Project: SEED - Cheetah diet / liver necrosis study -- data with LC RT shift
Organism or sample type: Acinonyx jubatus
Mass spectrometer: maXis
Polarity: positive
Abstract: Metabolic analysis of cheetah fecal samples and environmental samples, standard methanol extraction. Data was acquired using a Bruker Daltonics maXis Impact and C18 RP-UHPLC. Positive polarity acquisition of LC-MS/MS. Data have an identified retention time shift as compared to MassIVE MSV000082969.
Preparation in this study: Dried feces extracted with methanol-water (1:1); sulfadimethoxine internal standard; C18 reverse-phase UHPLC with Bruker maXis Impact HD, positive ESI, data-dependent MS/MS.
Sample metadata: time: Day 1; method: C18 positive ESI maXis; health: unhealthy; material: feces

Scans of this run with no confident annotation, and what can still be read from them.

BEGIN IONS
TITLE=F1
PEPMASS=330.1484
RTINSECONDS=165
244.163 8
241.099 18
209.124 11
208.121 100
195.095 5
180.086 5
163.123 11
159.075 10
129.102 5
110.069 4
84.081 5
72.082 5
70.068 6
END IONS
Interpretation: Small ions: 163.123 C10H15N2+. Formula candidates: C14H24N3O4S+ (score 0.10, explains 62%).

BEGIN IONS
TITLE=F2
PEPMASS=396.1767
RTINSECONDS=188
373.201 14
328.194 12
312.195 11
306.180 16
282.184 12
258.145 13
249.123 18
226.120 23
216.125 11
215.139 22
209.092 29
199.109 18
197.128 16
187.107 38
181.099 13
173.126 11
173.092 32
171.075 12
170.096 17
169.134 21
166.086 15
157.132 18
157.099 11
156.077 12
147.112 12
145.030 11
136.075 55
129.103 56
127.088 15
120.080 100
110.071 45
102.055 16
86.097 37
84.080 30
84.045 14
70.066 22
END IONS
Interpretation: Small ions: 173.092 C7H13N2O3+, 170.096 C12H12N+, 169.134 C9H17N2O+, 129.103 C6H13N2O+, 102.055 C4H8NO2+, 86.097 C5H12N+, 84.080 C5H10N+, 84.045 C4H6NO+.

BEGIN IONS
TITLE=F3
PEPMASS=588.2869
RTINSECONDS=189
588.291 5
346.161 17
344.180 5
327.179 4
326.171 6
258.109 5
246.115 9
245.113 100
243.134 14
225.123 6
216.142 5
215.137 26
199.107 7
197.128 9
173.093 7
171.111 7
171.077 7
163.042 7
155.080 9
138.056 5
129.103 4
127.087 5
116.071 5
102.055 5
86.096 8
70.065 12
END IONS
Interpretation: Ion C25H42N5O11+, likely [M+H]+ of C25H41N5O11; structure open. Class: Polypeptides.
Fragment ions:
- 70.065 = C4H8N+
- 86.096 = C5H12N+
- 102.055 = C4H8NO2+
- 116.071 = C5H10NO2+
- 127.087 = C6H11N2O+
- 129.103 = C6H13N2O+
- 171.077 = C7H11N2O3+
- 173.093 = C7H13N2O3+
- 197.128 = C10H17N2O2+
- 199.107 = C9H15N2O3+
- 225.123 = C11H17N2O3+
- 243.134 = C11H19N2O4+
- 245.113 = C10H17N2O5+
- 258.109 = C10H16N3O5+
- 326.171 = C15H24N3O5+
- 346.161 = C14H24N3O7+
- 588.291 = C25H42N5O11+ (precursor)
Structure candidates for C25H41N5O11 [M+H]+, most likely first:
- CCC(C)C(NC(=O)C(N)CCC(=O)O)C(=O)NC(C(=O)N1CCCC1C(=O)NC(CCC(=O)O)C(=O)O)C(C)O (in silico) (13%)
- CC(C)CC(NC(=O)C(N)CCC(=O)O)C(=O)NC(C(=O)N1CCCC1C(=O)NC(CCC(=O)O)C(=O)O)C(C)O (in silico) (6%)
- none of these (81%)
